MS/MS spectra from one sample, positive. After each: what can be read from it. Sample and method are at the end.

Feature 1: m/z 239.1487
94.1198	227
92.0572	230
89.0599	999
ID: C10H23O6+; most likely C10H22O6 as [M+H]+. No structure assigned. RT = 9.3 min Collision energy 50.
Ranked candidates for C10H22O6 [M+H]+: pentaethylene glycol, OCCOCCOCCOCCOCCO: 0.49 | other: 0.51
Peaks: 89.0599 = C4H9O2+

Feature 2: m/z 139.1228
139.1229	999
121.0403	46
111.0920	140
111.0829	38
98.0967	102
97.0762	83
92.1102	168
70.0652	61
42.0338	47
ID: Composition C8H15N2+; not identified further. RT = 9.3 min Collision energy 50.
Peaks: 42.0338 = C2H4N+ loss of C6H11N | 70.0652 = C4H8N+ loss of C4H7N | 97.0762 = C5H9N2+ loss of C3H6 | 98.0967 = C6H12N+ loss of C2H3N | 111.0920 = C6H11N2+ loss of C2H4 | 139.1229 = precursor

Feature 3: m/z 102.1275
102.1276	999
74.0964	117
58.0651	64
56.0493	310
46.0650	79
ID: C6H16N+; most likely C6H15N as [M+H]+. No structure assigned. RT = 9.3 min Collision energy 50.

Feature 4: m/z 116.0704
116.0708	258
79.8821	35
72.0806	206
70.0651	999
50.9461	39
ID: C5H10NO2+; most likely C5H9NO2 as [M+H]+. No structure assigned. Likely class: Carboxylic acids and derivatives. RT = 9.3 min Collision energy 50.
Ranked candidates for C5H9NO2 [M+H]+: Proline, O=C(O)C1CCCN1: 0.37 | 3-amino-4,4-dimethyloxetan-2-one, CC1(C)OC(=O)C1N: 0.03 | other: 0.60
Peaks: 70.0651 = C4H8N+ loss of CH2O2 | 72.0806 = C4H10N+ loss of CO2 | 116.0708 = precursor

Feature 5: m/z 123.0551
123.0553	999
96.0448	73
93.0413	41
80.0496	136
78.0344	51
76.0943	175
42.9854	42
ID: Composition C6H7N2O+; not identified further. RT = 9.3 min Collision energy 50.
Peaks: 78.0344 = C5H4N+ loss of CH3NO | 80.0496 = C5H6N+ loss of HNCO | 96.0448 = C5H6NO+ loss of HCN | 123.0553 = precursor

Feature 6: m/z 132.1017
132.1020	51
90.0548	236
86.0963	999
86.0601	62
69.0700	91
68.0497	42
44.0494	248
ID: [M+H]+ of C6H13NO2; probably Leucine, CC(C)CC(N)C(=O)O or a near isomer. Likely class: Carboxylic acids and derivatives. RT = 9.3 min Collision energy 50.
Ranked candidates for C6H13NO2 [M+H]+: Leucine, CC(C)CC(N)C(=O)O: 0.81 | other: 0.19
Peaks: 44.0494 = C2H6N+ loss of C4H8O2 | 68.0497 = C4H6N+ loss of C2H8O2 | 69.0700 = C5H9+ loss of CH5NO2 | 86.0601 = C4H8NO+ loss of C2H6O | 86.0963 = C5H12N+ loss of CH2O2 | 90.0548 = C3H8NO2+ loss of C3H6 | 132.1020 = precursor

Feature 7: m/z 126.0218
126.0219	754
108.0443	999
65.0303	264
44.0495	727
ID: Composition C2H8NO3S+; not identified further. A better scan would help confirm this. The spectrum may be mixed. RT = 9.3 min Collision energy 50.

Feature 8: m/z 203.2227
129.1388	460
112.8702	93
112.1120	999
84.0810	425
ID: [M+H]+ of C10H26N4, probably Spermine, NCCCNCCCCNCCCN. Much of the strong signal is not assigned to this ion. RT = 9.3 min Collision energy 50.

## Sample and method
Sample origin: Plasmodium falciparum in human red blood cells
Instrument: Thermo Orbitrap Exploris 240
Material: red blood cells
Health: infected
Dose: 41 µM
Strain: PfD7-GFP
Time: 8 h
This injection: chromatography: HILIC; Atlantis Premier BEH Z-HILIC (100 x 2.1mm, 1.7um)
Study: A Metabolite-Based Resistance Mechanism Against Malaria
